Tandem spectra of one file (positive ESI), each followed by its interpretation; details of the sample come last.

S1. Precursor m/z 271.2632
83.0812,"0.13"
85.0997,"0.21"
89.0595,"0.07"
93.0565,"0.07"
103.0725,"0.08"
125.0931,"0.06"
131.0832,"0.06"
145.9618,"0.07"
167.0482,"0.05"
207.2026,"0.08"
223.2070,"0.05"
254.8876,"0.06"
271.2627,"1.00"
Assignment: C17H35O2+; most likely C17H34O2 as [M+H]+. No structure assigned. Eluted at 8.5 min.

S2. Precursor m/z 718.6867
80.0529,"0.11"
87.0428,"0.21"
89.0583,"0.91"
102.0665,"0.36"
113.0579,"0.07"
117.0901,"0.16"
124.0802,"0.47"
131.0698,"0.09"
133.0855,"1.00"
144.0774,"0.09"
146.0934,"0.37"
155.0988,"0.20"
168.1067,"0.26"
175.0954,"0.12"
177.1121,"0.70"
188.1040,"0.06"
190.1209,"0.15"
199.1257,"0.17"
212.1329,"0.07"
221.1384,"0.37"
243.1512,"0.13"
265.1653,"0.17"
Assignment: By mass alone: 131.0698 C6H11O3+, 117.0901 C6H13O2+. Formula: undetermined. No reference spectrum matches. Eluted at 4.6 min.

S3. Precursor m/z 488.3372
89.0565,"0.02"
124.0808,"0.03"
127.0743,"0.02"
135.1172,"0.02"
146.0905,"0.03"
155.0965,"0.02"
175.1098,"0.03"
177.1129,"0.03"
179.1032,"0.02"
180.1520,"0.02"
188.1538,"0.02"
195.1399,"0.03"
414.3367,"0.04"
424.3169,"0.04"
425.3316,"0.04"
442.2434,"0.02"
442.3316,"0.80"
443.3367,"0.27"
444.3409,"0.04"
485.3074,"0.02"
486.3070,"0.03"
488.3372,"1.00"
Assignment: C29H46NO5+; most likely C29H45NO5 as [M+H]+. No structure assigned. Eluted at 6.1 min.

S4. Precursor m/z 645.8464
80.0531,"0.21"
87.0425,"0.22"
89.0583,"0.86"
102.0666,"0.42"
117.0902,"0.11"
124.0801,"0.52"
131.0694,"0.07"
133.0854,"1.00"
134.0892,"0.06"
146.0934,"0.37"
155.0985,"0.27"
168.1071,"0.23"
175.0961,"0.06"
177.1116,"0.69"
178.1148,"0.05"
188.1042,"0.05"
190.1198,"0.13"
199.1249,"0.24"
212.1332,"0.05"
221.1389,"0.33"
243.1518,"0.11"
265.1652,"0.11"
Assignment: By mass alone: 131.0694 C6H11O3+, 117.0902 C6H13O2+. Formula: undetermined. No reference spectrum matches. Eluted at 4.6 min.

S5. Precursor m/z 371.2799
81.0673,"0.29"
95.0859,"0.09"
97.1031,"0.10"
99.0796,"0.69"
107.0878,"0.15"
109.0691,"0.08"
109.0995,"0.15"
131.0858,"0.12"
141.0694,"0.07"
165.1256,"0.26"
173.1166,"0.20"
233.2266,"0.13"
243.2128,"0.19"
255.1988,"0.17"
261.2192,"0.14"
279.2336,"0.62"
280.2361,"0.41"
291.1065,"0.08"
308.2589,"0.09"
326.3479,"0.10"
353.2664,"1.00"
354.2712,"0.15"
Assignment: Best ion formula, uncertain: C21H39O5+. Eluted at 5.9 min.

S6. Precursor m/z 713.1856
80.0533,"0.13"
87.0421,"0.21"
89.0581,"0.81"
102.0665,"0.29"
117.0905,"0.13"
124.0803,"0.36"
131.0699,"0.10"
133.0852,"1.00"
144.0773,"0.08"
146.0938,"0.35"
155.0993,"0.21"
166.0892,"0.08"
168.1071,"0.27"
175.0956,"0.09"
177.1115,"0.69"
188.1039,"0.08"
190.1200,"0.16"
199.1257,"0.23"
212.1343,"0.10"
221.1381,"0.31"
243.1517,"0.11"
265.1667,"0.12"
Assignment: By mass alone: 131.0699 C6H11O3+, 117.0905 C6H13O2+. Formula: undetermined. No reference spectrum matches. Eluted at 4.6 min.

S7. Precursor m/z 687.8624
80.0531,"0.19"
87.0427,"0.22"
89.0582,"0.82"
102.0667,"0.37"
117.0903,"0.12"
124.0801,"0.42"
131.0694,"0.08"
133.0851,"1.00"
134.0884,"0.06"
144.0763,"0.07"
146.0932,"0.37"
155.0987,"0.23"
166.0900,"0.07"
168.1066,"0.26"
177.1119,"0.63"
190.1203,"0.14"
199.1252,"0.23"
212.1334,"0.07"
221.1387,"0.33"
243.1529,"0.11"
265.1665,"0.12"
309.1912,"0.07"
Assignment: By mass alone: 144.0763 C5H10N3O2+, 131.0694 C6H11O3+, 117.0903 C6H13O2+. Formula: undetermined. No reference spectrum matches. Eluted at 4.7 min.

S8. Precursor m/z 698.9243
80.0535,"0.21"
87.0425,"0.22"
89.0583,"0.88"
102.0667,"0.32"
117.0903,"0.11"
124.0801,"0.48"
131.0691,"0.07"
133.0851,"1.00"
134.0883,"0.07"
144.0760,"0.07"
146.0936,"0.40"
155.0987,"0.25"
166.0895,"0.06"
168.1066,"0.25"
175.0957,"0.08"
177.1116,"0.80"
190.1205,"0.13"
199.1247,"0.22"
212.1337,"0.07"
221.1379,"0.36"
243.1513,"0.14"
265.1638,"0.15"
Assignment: By mass alone: 144.0760 C5H10N3O2+, 117.0903 C6H13O2+. Formula: undetermined. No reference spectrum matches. Eluted at 4.6 min.

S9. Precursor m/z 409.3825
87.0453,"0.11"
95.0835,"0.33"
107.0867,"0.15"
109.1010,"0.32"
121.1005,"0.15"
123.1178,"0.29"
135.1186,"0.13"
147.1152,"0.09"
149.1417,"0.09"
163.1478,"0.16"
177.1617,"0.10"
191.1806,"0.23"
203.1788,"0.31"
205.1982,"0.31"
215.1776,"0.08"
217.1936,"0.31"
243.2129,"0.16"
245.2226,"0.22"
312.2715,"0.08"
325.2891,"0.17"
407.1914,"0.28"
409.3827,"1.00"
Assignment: Best ion formula, uncertain: C30H49+. Eluted at 10.1 min.

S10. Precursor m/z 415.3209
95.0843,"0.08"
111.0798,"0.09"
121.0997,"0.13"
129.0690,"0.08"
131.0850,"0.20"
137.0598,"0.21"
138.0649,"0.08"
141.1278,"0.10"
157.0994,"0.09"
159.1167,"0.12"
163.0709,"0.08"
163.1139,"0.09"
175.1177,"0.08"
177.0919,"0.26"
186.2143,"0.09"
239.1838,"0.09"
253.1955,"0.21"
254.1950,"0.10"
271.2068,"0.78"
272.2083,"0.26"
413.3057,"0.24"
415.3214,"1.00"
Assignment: C27H43O3+; most likely C27H42O3 as [M+H]+. No structure assigned. Eluted at 7.6 min.

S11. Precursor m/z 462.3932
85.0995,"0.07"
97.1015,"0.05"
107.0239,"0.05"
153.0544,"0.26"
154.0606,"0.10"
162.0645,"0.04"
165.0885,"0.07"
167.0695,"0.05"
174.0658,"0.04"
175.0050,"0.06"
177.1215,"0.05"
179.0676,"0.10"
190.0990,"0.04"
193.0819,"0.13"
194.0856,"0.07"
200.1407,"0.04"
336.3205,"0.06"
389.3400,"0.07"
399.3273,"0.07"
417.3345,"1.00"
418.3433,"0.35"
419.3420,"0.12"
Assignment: Best ion formula, uncertain: C29H52NO3+. This scan alone may not settle the call. Eluted at 9.2 min.
Peak formulas, by exact mass: 97.1015 C7H13+; 153.0544 C8H9O3+; 167.0695 C9H11O3+; 389.3400 C26H45O2+; 417.3345 C27H45O3+; 418.3433 C27H46O3+•

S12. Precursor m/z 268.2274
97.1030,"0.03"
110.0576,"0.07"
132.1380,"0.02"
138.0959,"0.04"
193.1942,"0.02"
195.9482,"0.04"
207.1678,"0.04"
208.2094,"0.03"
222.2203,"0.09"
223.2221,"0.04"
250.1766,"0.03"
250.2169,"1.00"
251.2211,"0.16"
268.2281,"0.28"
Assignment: Best ion formula, uncertain: C16H30NO2+. Another ion of the same compound would help confirm this. Eluted at 5.5 min.

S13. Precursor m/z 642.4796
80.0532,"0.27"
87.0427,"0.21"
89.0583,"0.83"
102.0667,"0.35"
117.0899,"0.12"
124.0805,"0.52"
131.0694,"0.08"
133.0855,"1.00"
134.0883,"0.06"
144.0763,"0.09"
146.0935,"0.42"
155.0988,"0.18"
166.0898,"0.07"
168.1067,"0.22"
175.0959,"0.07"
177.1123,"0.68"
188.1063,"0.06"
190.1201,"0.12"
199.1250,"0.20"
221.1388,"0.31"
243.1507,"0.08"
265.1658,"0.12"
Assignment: By mass alone: 144.0763 C5H10N3O2+, 131.0694 C6H11O3+. Formula: undetermined. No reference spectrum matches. Eluted at 4.7 min.

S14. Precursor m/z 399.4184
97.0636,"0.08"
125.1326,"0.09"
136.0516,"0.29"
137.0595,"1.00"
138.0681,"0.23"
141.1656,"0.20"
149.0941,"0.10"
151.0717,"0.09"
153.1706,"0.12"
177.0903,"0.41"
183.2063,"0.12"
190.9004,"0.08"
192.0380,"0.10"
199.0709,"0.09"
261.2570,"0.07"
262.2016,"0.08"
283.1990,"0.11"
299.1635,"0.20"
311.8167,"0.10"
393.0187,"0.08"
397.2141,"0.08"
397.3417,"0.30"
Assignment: Best ion formula, uncertain: C26H55O2+. This scan alone may not settle the call. Eluted at 9.1 min.

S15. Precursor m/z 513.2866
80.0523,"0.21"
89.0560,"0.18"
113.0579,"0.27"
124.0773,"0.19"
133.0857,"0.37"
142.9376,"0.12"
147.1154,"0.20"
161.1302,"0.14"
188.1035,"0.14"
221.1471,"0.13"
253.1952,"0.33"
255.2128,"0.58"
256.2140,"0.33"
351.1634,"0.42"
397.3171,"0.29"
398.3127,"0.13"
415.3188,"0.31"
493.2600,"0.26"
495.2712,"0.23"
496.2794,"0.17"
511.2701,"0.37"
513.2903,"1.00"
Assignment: Formula: undetermined. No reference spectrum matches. Eluted at 4.8 min.

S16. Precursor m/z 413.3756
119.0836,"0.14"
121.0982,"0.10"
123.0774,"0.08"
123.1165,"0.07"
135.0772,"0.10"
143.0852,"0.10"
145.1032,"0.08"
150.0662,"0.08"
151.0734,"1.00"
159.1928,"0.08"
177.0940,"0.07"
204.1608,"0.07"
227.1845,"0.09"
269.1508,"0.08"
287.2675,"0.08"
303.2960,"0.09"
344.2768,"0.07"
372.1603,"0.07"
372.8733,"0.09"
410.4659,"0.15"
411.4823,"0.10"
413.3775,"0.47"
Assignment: By mass alone: 143.0852 C11H11+, 123.1165 C9H15+. Formula: undetermined. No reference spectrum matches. Eluted at 9.0 min.

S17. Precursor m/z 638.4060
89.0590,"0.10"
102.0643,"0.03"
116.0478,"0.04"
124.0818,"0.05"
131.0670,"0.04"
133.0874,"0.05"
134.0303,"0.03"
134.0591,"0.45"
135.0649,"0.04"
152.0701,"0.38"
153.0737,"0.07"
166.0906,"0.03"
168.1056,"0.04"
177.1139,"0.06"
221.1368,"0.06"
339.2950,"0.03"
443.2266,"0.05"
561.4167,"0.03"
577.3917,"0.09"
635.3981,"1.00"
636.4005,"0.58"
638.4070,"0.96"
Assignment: By mass alone: 152.0701 C8H10NO2+, 134.0591 C8H8NO+, 89.0590 C4H9O2+. Formula: undetermined. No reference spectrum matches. Eluted at 5.9 min.

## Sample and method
Sample origin: Homo sapiens
MS platform: maXis
Study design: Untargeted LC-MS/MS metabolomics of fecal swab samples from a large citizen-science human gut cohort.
Clinical group: unhealthy (not otherwise specified)
Material: feces
Extract: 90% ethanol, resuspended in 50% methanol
Data set: AmericanGut3K dataset
MassIVE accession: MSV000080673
